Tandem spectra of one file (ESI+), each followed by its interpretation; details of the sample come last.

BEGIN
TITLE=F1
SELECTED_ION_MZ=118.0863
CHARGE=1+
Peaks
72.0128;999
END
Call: Ion formula probably C5H12NO2+. This scan alone may not settle the call. Much of the strong signal is not assigned to this ion. Eluted at 576 s. Collision energy 35.

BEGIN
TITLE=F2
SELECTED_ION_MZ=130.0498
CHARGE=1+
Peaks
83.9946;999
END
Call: The ion is C5H8NO3+. This scan alone may not settle the call. Much of the strong signal is not assigned to this ion. Eluted at 578 s. Collision energy 35.

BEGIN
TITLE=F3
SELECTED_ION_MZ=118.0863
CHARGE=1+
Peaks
72.0445;999 C3H6NO+ (loss of C2H6O)
END
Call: Ion formula probably C5H12NO2+. This scan alone may not settle the call. Eluted at 579 s. Collision energy 35.

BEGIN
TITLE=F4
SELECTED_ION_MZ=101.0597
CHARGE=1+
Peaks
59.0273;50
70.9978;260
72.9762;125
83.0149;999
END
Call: Ion formula probably C5H9O2+. This scan alone may not settle the call. Much of the strong signal is not assigned to this ion. Eluted at 579 s. Collision energy 35.

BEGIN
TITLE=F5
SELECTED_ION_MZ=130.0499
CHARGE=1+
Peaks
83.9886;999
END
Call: The ion is C5H8NO3+. This scan alone may not settle the call. Much of the strong signal is not assigned to this ion. Eluted at 580 s. Collision energy 35.

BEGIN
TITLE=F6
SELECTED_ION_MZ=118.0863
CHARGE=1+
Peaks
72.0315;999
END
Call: Ion formula probably C5H12NO2+. This scan alone may not settle the call. Much of the strong signal is not assigned to this ion. Eluted at 581 s. Collision energy 35.

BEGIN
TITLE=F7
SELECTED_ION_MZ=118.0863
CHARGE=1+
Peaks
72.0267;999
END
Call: Ion formula probably C5H12NO2+. This scan alone may not settle the call. Much of the strong signal is not assigned to this ion. Eluted at 583 s. Collision energy 35.

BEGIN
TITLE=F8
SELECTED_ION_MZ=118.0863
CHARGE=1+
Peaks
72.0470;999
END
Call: Ion formula probably C5H12NO2+. This scan alone may not settle the call. Much of the strong signal is not assigned to this ion. Eluted at 587 s. Collision energy 35.

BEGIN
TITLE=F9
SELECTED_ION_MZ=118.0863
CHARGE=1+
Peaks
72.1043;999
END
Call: Ion formula probably C5H12NO2+. This scan alone may not settle the call. Much of the strong signal is not assigned to this ion. Eluted at 590 s. Collision energy 35.

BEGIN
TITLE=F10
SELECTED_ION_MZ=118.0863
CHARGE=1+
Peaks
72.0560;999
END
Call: Ion formula probably C5H12NO2+. This scan alone may not settle the call. Eluted at 592 s. Collision energy 35.

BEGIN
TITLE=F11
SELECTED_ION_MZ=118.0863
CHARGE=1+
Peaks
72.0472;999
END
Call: Ion formula probably C5H12NO2+. This scan alone may not settle the call. Much of the strong signal is not assigned to this ion. Eluted at 594 s. Collision energy 35.

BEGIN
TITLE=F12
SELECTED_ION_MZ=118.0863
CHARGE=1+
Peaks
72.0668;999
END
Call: Ion formula probably C5H12NO2+. This scan alone may not settle the call. Much of the strong signal is not assigned to this ion. Eluted at 597 s. Collision energy 35.

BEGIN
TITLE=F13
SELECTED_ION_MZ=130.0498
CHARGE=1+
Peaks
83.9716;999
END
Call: Ion formula probably C5H8NO3+. This scan alone may not settle the call. Much of the strong signal is not assigned to this ion. Eluted at 599 s. Collision energy 35.

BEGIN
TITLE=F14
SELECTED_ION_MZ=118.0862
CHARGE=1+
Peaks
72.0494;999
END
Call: Ion formula probably C5H12NO2+. This scan alone may not settle the call. Much of the strong signal is not assigned to this ion. Eluted at 599 s. Collision energy 35.

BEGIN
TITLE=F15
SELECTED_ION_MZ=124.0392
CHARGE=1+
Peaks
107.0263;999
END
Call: The ion is C6H6NO2+. This scan alone may not settle the call. Much of the strong signal is not assigned to this ion. Eluted at 619 s. Collision energy 35.

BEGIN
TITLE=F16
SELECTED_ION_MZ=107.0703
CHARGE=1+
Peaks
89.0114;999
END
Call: Ion formula probably C4H11O3+. Much of the strong signal is not assigned to this ion. Eluted at 624 s. Collision energy 35.

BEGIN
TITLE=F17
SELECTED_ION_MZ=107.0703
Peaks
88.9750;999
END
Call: Ion formula probably C4H11O3+. This scan alone may not settle the call. Much of the strong signal is not assigned to this ion. Eluted at 625 s. Collision energy 35.

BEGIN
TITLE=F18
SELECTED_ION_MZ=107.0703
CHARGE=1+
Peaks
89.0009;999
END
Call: Ion formula probably C4H11O3+. This scan alone may not settle the call. Much of the strong signal is not assigned to this ion. Eluted at 627 s. Collision energy 35.

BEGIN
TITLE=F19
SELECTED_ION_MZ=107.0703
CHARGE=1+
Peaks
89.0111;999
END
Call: Ion formula probably C4H11O3+. Much of the strong signal is not assigned to this ion. Eluted at 628 s. Collision energy 35.

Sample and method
Listed for the study as a whole: Physcomitrium patens, blank sample
Acquired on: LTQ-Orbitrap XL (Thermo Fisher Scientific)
This injection: organism: Physcomitrium patens; strain: Gransden; treatment: 34S treatment
Project: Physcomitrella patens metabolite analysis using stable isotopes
